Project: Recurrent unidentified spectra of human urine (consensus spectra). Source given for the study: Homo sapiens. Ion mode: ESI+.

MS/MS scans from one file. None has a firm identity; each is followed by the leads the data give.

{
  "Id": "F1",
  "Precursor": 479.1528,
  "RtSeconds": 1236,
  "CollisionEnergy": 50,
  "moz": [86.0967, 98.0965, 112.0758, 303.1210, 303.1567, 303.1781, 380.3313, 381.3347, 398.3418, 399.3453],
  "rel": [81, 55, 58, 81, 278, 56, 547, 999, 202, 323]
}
Ion formula probably C21H28NaO11+. Much of the strong signal is not assigned to this ion.

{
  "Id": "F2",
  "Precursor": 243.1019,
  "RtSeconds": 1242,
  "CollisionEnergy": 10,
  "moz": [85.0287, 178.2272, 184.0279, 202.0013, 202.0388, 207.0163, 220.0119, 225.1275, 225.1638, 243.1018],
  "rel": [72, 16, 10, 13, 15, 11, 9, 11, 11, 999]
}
Ion formula probably C15H15O3+.

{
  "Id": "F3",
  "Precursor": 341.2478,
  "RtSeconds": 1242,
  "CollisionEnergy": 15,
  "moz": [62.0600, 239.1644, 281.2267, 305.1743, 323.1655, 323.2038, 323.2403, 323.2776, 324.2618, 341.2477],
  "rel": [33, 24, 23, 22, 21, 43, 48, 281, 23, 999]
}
Ion formula probably C23H33O2+.

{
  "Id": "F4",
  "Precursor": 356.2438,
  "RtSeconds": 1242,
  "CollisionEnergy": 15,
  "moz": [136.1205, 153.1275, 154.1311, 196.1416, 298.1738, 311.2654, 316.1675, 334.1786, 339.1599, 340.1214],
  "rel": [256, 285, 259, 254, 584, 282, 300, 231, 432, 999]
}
Ion formula probably C19H34NO5+. Much of the strong signal is not assigned to this ion.

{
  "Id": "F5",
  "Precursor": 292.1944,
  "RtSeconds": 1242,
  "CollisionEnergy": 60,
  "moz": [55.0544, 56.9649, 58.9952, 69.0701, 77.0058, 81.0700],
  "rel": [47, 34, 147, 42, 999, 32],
  "label": ["C4H7+", "", "C2H3S+", "C5H9+", "C2H5OS+", ""]
}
Ion formula probably C14H30NO3S+. Confidence 0.68.

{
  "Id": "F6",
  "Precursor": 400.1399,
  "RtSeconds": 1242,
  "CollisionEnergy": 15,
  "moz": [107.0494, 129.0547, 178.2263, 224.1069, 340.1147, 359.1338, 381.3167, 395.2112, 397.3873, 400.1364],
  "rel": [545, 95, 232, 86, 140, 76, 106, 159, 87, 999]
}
Losses from the precursor: C6H8O6 to 224.1069. Small ions: 129.0547 C6H9O3+, 107.0494 C7H7O+.

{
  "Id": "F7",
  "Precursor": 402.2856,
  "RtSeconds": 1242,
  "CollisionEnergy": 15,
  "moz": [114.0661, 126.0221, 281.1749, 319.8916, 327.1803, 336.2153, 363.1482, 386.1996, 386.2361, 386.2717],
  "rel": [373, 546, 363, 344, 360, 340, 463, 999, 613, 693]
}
Ion formula probably C21H40NO6+. Much of the strong signal is not assigned to this ion.

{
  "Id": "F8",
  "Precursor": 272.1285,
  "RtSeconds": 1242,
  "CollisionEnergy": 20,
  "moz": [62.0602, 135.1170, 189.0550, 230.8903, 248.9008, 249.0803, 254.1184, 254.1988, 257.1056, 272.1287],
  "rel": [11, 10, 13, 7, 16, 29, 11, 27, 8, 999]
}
Losses from the precursor: H2O to 254.1184. Small ions: 135.1170 C10H15+, 62.0602 C2H8NO+.

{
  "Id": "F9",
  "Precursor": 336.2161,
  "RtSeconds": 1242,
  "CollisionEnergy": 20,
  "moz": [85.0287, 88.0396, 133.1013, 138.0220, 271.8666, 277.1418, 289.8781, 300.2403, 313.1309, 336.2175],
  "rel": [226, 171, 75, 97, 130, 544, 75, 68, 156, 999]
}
The ion is C19H30NO4+. This scan alone may not settle the call.

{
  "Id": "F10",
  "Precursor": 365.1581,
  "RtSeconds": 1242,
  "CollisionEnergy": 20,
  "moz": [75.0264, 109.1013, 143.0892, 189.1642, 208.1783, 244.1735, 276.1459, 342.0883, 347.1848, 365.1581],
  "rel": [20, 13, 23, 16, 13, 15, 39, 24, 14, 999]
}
The ion is C14H30KO8+. This ion alone may not settle the call.

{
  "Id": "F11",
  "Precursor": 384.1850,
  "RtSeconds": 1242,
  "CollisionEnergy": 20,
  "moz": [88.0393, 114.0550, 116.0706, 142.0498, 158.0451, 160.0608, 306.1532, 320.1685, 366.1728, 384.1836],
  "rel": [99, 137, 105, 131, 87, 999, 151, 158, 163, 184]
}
Losses from the precursor: CH2O2 + H2O to 320.1685. Formula candidates: C19H30NO5S+ (90% of fragment height). Top candidate: [M+H]+ of C19H29NO5S. If C19H30NO5S+: fragments: 320.1685 C18H26NO2S+, 306.1532 C17H24NO2S+, 160.0608 C6H10NO4+, 158.0451 C6H8NO4+, 142.0498 C6H8NO3+, 116.0706 C5H10NO2+, 114.0550 C5H8NO2+, 88.0393 C3H6NO2+.

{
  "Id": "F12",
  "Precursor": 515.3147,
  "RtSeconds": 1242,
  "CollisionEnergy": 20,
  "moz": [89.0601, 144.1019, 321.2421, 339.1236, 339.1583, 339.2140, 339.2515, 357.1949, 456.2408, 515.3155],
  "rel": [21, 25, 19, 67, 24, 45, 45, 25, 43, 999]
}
Losses from the precursor: C3H9N to 456.2408. Small ions: 144.1019 C7H14NO2+, 89.0601 C4H9O2+. Often a marker: 89.0601 (polyethylene glycol unit); isomers are possible.

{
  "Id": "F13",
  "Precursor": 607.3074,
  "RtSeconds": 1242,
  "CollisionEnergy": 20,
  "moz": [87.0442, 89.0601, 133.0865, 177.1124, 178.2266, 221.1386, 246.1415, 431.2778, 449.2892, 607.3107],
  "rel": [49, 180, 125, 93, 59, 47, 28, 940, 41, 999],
  "label": ["C4H7O2+", "C4H9O2+", "C6H13O3+", "C8H17O4+", "", "C10H21O5+", "", "C24H40NaO5+", "", "precursor"]
}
[M+Na]+ of C30H48O11; a weak lead is Cholic acid glucuronide, CC(CCC(=O)O)C1CCC2C3C(O)CC4CC(OC5OC(C(=O)O)C(O)C(O)C5O)CCC4(C)C3CC(O)C12C or something close to it. Confidence 0.60.

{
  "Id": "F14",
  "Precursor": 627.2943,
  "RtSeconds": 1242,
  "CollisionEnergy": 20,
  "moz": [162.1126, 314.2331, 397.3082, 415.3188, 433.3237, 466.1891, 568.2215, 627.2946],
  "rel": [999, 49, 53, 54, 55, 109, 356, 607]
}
Losses from the precursor: C3H9N to 568.2215. Small ions: 162.1126 C7H16NO3+.

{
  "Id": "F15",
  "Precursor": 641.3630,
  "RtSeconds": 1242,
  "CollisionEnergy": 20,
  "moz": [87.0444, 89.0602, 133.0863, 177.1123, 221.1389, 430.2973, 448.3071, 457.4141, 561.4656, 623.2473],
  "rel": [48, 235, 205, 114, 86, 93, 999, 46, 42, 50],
  "label": ["C4H7O2+", "C4H9O2+", "C6H13O3+", "C8H17O4+", "C10H21O5+", "", "C26H42NO5+", "", "", ""]
}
Ion C32H53N2O11+, likely [M+NH4]+ of C32H49NO11; structure open. This ion alone may not settle the call. Confidence 0.83.

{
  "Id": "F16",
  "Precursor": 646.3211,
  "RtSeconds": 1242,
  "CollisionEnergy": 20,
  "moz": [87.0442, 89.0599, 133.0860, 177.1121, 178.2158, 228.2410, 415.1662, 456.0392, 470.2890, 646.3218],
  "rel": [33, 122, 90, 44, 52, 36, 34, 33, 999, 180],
  "label": ["", "C4H9O2+", "C6H13O3+", "C8H17O4+", "", "", "", "", "C26H41NNaO5+", "precursor"]
}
Ion formula probably C32H49NNaO11+. Confidence 0.69.

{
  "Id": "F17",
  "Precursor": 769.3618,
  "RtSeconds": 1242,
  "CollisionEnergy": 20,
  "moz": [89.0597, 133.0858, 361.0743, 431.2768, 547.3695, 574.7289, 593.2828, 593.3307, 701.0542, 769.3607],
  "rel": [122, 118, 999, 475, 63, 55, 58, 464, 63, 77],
  "label": ["C4H9O2+", "C6H13O3+", "C12H18NaO11+", "C24H40NaO5+", "", "", "C27H45O14+", "C30H50NaO10+", "", "precursor"]
}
Ion formula probably C36H58NaO16+. Confidence 0.81.

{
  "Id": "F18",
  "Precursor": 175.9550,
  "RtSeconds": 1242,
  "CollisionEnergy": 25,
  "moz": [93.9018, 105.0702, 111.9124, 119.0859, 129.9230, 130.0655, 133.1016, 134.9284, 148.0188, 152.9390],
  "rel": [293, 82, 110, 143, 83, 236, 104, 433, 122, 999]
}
Likely inorganic or metal-containing ion. Confidence 0.80.

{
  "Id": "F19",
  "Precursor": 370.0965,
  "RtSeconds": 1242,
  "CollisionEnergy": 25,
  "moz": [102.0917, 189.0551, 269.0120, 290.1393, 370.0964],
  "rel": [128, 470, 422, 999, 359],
  "label": ["C5H12NO+", "C11H9O3+", "C11H9O6S+", "C16H20NO4+ (SO3 lost)", "precursor"]
}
Ion formula probably C16H20NO7S+. This ion alone may not settle the call. Confidence 0.85.

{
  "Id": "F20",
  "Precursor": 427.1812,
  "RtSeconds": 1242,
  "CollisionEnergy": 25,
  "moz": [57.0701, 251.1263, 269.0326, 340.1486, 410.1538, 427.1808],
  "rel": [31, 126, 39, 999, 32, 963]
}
Formula candidates: C22H27N4O3S+ (62% of fragment height).

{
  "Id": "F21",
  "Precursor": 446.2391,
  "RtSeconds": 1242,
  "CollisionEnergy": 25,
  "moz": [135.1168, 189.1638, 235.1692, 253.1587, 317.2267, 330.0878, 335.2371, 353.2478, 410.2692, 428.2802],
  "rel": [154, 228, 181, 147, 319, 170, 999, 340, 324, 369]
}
Small ions: 135.1168 C10H15+.

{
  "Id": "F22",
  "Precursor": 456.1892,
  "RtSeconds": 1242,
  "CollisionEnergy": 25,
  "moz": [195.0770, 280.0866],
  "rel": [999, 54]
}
Formula candidates: C20H31N3O7P+ (82% of fragment height).

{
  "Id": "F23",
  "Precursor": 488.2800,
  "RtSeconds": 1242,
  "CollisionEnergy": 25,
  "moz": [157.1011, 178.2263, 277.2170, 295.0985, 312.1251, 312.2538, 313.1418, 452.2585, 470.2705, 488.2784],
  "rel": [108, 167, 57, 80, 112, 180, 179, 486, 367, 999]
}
Losses from the precursor: H2O to 470.2705, 2 H2O to 452.2585. Small ions: 157.1011 C12H13+.

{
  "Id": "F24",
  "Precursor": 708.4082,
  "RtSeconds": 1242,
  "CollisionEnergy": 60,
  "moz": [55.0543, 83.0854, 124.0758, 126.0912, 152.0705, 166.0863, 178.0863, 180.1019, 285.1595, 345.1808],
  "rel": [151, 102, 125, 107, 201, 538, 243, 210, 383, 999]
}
Small ions: 152.0705 C8H10NO2+, 126.0912 C7H12NO+, 124.0758 C7H10NO+, 83.0854 C6H11+, 55.0543 C4H7+.

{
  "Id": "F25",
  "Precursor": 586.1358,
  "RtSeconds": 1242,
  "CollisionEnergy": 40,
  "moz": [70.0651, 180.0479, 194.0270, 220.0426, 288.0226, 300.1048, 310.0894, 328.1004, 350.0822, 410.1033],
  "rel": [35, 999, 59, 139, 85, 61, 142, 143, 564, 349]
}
Losses from the precursor: C6H8O6 to 410.1033. Formula candidates: C26H29NNaO11S+ (90% of fragment height).

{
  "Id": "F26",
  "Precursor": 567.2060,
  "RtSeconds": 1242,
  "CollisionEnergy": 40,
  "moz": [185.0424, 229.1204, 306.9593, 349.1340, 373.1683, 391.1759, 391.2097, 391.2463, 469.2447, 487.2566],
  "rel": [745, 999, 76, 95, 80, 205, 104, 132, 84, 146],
  "label": ["C6H10NaO5+", "C13H18NaO2+", "", "C11H25O12+", "", "C21H27O7+", "C20H32NaO6+", "", "", ""]
}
Ion formula probably C25H36NaO13+. Confidence 0.59.

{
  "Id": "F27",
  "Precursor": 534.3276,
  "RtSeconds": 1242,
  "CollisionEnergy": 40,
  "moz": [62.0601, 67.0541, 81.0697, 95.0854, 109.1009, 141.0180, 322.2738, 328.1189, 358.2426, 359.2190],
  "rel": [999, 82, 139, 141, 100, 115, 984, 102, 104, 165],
  "label": ["C2H8NO+", "C5H7+", "C6H9+", "C7H11+", "C8H13+", "C6H5O4+", "C20H36NO2+", "", "", ""]
}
Ion C26H48NO10+, likely [M+H]+ of C26H47NO10; structure open. Confidence 0.76.

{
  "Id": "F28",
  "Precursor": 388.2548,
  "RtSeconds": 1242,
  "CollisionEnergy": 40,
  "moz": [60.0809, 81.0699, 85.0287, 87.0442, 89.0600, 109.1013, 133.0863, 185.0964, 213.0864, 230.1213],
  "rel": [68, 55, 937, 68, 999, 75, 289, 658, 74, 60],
  "label": ["", "C6H9+", "C4H5O2+", "C4H7O2+", "C4H9O2+", "C8H13+", "C6H13O3+", "C13H13O+", "", ""]
}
[M+NH4]+ of C16H34O9; best candidate, uncertain: Octaethylene glycol, OCCOCCOCCOCCOCCOCCOCCOCCO. Confidence 0.63.
Structure candidates for C16H34O9 [M+NH4]+, most likely first: Octaethylene glycol, OCCOCCOCCOCCOCCOCCOCCOCCO, p=63%; none of these, p=37%

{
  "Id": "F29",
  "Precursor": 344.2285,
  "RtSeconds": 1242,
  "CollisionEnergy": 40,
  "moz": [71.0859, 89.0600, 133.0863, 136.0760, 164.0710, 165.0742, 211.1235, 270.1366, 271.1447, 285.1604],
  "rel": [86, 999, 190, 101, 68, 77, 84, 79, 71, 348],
  "label": ["C5H11+", "C4H9O2+", "C6H13O3+", "", "C9H10NO2+", "", "", "", "", ""]
}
[M+NH4]+ of C14H30O8; best candidate, uncertain: heptaethylene glycol, OCCOCCOCCOCCOCCOCCOCCO. Confidence 0.62.
Structure candidates for C14H30O8 [M+NH4]+, most likely first: heptaethylene glycol, OCCOCCOCCOCCOCCOCCOCCO, p=62%; none of these, p=38%

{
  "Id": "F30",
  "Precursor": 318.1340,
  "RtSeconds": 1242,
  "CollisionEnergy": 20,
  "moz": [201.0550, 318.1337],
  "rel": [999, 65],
  "label": ["C12H9O3+", "precursor"]
}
Ion formula probably C17H20NO5+. Confidence 0.63.

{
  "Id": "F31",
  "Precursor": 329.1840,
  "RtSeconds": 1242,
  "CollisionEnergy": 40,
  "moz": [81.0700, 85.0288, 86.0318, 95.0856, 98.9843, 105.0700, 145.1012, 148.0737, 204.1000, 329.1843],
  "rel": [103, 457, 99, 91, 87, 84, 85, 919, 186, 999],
  "label": ["C6H9+", "C4H5O2+", "", "C7H11+", "", "C8H9+", "C11H13+", "C7H11NNaO+", "C10H15NNaO2+", "precursor"]
}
Ion C17H26N2NaO3+, likely [M+Na]+ of C17H26N2O3; structure open. Confidence 0.71.

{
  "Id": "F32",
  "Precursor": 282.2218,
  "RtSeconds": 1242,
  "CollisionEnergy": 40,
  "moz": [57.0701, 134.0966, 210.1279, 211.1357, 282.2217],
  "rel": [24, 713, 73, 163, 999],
  "label": ["", "C9H12N+", "C15H16N+ (C5H12 lost)", "C15H17N+•", "precursor"]
}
[M+H]+ of C20H27N; best candidate, uncertain: N-phenyl-4-(2,4,4-trimethylpentan-2-yl)aniline, CC(C)(C)CC(C)(C)c1ccc(Nc2ccccc2)cc1. Class: Benzene and substituted derivatives. Confidence 0.56.
Structure candidates for C20H27N [M+H]+, most likely first: N-phenyl-4-(2,4,4-trimethylpentan-2-yl)aniline, CC(C)(C)CC(C)(C)c1ccc(Nc2ccccc2)cc1, p=56%; DBDPA, CC(C)(C)c1ccc(Nc2ccc(C(C)(C)C)cc2)cc1, p=10%; 4-(2-methylheptan-2-yl)-N-phenylaniline, CCCCCC(C)(C)c1ccc(Nc2ccccc2)cc1, p=6%; none of these, p=28%

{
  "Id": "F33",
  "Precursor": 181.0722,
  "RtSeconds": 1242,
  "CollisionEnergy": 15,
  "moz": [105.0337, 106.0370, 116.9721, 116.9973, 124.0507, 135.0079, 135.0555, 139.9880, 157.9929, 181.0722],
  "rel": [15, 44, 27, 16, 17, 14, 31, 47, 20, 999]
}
The ion is C7H9N4O2+.

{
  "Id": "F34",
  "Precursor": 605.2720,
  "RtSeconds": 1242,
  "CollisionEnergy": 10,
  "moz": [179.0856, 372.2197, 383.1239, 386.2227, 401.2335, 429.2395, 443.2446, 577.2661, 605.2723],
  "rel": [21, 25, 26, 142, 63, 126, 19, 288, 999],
  "label": ["C14H11+", "C23H26N5+", "C20H19N2O6+", "C25H28N3O+", "", "", "", "", "precursor"]
}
Ion formula probably C31H37N6O7+. Confidence 0.79.
